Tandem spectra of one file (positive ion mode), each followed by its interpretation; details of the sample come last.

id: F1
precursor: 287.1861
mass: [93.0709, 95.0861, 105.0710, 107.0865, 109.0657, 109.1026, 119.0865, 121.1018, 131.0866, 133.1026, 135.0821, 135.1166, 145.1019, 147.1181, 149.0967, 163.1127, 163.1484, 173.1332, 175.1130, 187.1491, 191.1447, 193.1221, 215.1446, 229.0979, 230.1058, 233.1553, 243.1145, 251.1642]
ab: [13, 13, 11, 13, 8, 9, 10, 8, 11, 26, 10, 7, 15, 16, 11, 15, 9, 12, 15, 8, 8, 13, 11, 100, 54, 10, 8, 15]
ion: ["C7H9+", "C7H11+", "C8H9+", "C8H11+", "C7H9O+", "C8H13+", "C9H11+", null, "C10H11+", "C10H13+", "C9H11O+", "C10H15+", "C11H13+", "C11H15+", "C10H13O+", null, "C12H19+", "C13H17+", "C12H15O+", "C14H19+", "C13H19O+ (C2H8O4 lost)", "C12H17O2+ (C3H10O3 lost)", "C15H19O+ (H8O4 lost)", null, null, "C15H21O2+ (3 H2O lost)", null, "C15H23O3+ (2 H2O lost)"]
Result: Ion C15H27O5+, likely [M+H]+ of C15H26O5; structure open. tR 3.6 min.

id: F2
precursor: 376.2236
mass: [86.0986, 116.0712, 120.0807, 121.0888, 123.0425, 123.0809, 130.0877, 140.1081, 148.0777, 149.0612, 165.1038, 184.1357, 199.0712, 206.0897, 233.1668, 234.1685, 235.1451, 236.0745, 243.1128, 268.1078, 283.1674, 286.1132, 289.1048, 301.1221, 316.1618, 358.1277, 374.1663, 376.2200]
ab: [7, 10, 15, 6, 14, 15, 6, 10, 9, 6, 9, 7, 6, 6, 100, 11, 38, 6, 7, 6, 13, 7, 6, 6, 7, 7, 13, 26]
ion: [null, "C5H10NO2+", "C8H10N+", null, null, null, "C6H12NO2+", "C8H14NO+", "C9H10NO+", "C9H9O2+", "C9H13N2O+", null, "C8H11N2O4+", null, "C14H21N2O+", null, "C13H19N2O2+", null, "C14H15N2O2+", null, "C14H23N2O4+ (C6H7N lost)", null, null, null, null, null, null, null]
Result: Best ion formula, uncertain: C20H30N3O4+. tR 3.6 min.
Candidates for C20H29N3O4 [M+H]+, with the chance of each: 0.10 Ile-Phe-Pro, CCC(C)C(N)C(=O)NC(Cc1ccccc1)C(=O)N1CCCC1C(=O)O; 0.07 Leu-Phe-Pro, CC(C)CC(N)C(=O)NC(Cc1ccccc1)C(=O)N1CCCC1C(=O)O; 0.06 Phe-Leu-Pro, CC(C)CC(NC(=O)C(N)Cc1ccccc1)C(=O)N1CCCC1C(=O)O; 0.77 not listed

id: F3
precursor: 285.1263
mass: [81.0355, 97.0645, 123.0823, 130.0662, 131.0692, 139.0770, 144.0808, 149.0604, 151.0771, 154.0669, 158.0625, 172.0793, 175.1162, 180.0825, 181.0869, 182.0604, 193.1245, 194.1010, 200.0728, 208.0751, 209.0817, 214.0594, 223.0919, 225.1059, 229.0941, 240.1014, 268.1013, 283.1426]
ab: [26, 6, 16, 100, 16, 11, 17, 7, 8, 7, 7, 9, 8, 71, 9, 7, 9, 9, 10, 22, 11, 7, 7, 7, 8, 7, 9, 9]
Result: Low-mass fragments fit 130.0662 C9H8N+. Tentative formulas, best first: C13H21N2O3S+ (64% of fragment height). tR 3.6 min.

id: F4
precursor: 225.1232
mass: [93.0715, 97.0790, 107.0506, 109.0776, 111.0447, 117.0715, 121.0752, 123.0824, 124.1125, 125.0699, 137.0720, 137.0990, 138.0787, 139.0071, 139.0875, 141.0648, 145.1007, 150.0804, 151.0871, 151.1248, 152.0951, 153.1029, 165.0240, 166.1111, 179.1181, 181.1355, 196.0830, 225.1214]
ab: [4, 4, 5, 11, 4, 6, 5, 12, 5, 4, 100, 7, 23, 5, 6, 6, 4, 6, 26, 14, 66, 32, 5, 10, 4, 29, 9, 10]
ion: ["C7H9+", null, "C7H7O+", "C6H9N2+", null, "C9H9+", null, null, "C8H14N+", null, null, null, "C7H10N2O+•", null, "C7H11N2O+ (C4H6O2 lost)", null, null, null, "C8H11N2O+ (C3H6O2 lost)", "C9H15N2+ (C2H2O3 lost)", "C8H12N2O+•", "C8H13N2O+ (C3H4O2 lost)", null, null, "C10H15N2O+ (CH2O2 lost)", "C10H17N2O+ (CO2 lost)", null, null]
Result: Best ion formula, uncertain: C11H17N2O3+. This spectrum alone may not be enough to confirm it. tR 3.7 min.

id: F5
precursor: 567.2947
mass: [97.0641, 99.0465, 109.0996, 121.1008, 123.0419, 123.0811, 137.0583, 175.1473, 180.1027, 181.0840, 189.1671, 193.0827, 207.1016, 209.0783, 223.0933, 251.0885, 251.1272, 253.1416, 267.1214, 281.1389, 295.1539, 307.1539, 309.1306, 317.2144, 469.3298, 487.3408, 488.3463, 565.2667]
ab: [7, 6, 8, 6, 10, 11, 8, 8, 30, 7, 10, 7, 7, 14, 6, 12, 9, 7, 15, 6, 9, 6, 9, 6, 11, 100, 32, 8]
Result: Neutral losses: SO3 to 487.3408. tR 5.5 min.

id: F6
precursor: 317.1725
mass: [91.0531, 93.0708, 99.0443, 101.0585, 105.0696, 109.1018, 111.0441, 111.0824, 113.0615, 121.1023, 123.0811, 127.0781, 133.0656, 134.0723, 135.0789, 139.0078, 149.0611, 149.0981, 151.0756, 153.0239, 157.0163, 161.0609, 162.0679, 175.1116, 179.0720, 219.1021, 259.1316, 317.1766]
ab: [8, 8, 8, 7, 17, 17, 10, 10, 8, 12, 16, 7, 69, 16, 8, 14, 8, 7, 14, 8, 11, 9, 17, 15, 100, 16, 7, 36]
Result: Low-mass fragments fit 149.0981 C10H13O+, 113.0615 C6H9O2+, 109.1018 C8H13+, 93.0708 C7H9+. Tentative formulas, best first: C17H26NaO4+ (84% of fragment height). tR 6.0 min.

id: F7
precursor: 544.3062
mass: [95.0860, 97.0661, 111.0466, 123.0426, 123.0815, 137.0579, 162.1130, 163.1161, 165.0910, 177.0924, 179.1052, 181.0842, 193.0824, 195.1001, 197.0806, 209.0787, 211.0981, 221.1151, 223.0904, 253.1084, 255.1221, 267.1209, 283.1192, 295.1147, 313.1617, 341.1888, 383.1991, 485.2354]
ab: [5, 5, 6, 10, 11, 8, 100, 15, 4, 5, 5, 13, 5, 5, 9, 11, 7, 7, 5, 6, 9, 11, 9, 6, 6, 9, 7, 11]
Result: Neutral losses: C3H9N to 485.2354. Low-mass fragments fit 97.0661 C6H9O+. tR 6.0 min.

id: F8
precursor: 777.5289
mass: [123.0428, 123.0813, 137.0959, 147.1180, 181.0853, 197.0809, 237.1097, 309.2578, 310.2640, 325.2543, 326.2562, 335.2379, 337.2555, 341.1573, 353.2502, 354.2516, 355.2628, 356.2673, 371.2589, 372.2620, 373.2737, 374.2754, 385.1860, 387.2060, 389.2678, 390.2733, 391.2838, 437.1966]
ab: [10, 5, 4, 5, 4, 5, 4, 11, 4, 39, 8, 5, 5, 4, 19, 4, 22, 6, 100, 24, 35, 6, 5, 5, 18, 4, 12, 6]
ion: [null, null, "C9H13O+", "C11H15+", null, "C10H13O4+", null, "C23H33+", null, "C23H33O+", null, "C24H31O+", "C24H33O+", null, "C24H33O2+", null, "C24H35O2+", null, "C24H35O3+", null, "C24H37O3+", null, "C19H29O8+", "C19H31O8+", null, null, "C24H39O4+", "C26H29O6+"]
Result: The ion is C48H73O8+. A better scan would help confirm this. tR 6.2 min.

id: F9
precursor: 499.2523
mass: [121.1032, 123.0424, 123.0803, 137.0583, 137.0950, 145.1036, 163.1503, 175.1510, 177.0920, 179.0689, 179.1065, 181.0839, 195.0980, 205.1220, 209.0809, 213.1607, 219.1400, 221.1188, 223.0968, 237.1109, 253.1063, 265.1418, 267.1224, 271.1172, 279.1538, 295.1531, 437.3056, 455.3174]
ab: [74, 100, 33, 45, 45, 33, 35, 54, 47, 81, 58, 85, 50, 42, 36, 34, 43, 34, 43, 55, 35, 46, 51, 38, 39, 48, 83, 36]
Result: Low-mass fragments fit 163.1503 C12H19+. tR 6.4 min.

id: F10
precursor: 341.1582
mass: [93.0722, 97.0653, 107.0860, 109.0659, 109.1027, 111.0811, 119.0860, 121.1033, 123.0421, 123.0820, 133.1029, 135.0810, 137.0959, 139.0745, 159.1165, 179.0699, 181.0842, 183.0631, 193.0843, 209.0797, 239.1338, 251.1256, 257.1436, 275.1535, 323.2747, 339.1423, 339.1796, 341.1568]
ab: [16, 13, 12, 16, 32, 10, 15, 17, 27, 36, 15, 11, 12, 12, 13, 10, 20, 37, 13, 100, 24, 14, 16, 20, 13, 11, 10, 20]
ion: [null, "C6H9O+", "C8H11+", "C7H9O+", "C8H13+", "C7H11O+", "C9H11+", null, null, null, "C10H13+", "C9H11O+", "C9H13O+", "C6H12NaO2+", null, "C8H12NaO3+", "C8H14NaO3+", "C7H12NaO4+", "C9H14NaO3+", null, null, "C12H20NaO4+ (C3H6O3 lost)", null, null, null, null, null, "C15H26NaO7+ precursor"]
Result: Best ion formula, uncertain: C15H26NaO7+. This spectrum alone may not be enough to confirm it. tR 7.4 min.

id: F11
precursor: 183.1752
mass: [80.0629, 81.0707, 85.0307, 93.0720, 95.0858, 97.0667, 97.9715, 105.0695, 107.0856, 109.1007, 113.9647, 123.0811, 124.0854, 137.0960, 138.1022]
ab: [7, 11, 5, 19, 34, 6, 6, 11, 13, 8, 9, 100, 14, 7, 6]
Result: Ion C12H23O+, likely [M+H]+ of C12H22O; structure open. Much of the strong signal is not assigned to this ion. tR 7.4 min.

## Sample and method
Study organism: Homo sapiens
Mass spectrometer: maXis
Preparation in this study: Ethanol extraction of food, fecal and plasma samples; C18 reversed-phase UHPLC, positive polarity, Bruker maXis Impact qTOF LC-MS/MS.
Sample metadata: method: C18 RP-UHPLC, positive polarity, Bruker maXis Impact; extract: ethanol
Title: CIAO C18-LC-MS/MS Positive Polarity
